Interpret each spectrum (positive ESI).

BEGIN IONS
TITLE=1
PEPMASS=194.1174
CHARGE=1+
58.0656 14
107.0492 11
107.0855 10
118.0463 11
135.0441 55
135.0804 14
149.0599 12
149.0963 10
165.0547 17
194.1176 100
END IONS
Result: Ion C11H16NO2+, likely [M+H]+ of C11H15NO2; structure open. (p = 0.85). Observed at 0.9 min.
Possible structures for C11H15NO2 [M+H]+ (probability): 3,4-Methylenedioxy-N-methylamphetamine (MDMA), CNC(C)Cc1ccc2c(c1)OCO2 0.16; 1,3-Benzodioxolylbutanamine, CCC(N)Cc1ccc2c(c1)OCO2 0.09; something else 0.75
Peaks: 194.1176 precursor; 149.0599 C9H9O2+; 135.0441 C8H7O2+; 107.0855 C8H11+; 107.0492 C7H7O+; 58.0656 C3H8N+

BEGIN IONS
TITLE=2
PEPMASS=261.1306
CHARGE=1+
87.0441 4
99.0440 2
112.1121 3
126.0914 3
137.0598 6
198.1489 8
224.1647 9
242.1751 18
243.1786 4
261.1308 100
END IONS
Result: Ion formula probably C10H22NaO6+. Another ion of the same compound would help confirm this. Observed at 0.9 min.

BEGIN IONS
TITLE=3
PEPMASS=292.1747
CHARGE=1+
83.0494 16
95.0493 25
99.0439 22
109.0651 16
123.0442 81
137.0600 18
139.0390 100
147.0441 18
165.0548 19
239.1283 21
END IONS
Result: Ion formula C13H26NO6+; adduct and structure open. A better scan would help confirm this. (p = 0.92). Observed at 0.9 min.
Peaks: 239.1283 C13H19O4+; 147.0441 C9H7O2+; 139.0390 C7H7O3+; 137.0600 C8H9O2+; 123.0442 C7H7O2+; 109.0651 C7H9O+; 99.0439 C5H7O2+; 95.0493 C6H7O+; 83.0494 C5H7O+

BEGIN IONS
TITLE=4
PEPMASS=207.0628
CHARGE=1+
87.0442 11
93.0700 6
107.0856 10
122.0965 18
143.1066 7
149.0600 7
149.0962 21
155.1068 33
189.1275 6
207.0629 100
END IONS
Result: Ion formula probably C9H12NaO4+. Observed at 0.9 min.

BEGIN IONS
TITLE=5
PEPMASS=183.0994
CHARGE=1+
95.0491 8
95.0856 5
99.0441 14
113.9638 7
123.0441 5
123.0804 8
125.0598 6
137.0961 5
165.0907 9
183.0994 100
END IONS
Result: Ion formula probably C6H11N6O+. A better scan would help confirm this. Observed at 0.9 min.

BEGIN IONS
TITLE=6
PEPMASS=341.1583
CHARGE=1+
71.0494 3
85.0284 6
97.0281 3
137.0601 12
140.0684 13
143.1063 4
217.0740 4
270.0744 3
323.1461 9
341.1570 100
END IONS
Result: Small ions: 85.0284 C4H5O2+, 71.0494 C4H7O+. Ranked ion formulas (unconfirmed): C11H26N4O6P+ (88% of fragment height). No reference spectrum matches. Observed at 0.9 min.

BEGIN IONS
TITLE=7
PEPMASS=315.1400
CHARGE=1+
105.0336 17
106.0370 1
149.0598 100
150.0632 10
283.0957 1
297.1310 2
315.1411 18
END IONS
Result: Ranked ion formulas (unconfirmed): C10H23N2O9+ (95% of fragment height). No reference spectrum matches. Observed at 0.9 min.

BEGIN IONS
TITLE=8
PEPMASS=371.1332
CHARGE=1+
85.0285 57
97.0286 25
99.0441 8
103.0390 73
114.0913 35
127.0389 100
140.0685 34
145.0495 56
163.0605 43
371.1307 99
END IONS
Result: Small ions: 103.0390 C4H7O3+, 85.0285 C4H5O2+. Formula: undetermined. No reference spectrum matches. Observed at 0.9 min.

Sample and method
Organism: Homo sapiens
Instrument: Q Exactive
Study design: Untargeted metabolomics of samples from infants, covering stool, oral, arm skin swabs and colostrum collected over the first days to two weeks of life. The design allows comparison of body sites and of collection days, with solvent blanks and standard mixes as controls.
Extract: ethanol-water (9:1)
Method: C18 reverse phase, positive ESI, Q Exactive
Time: day 5
Material: oral cavity swab
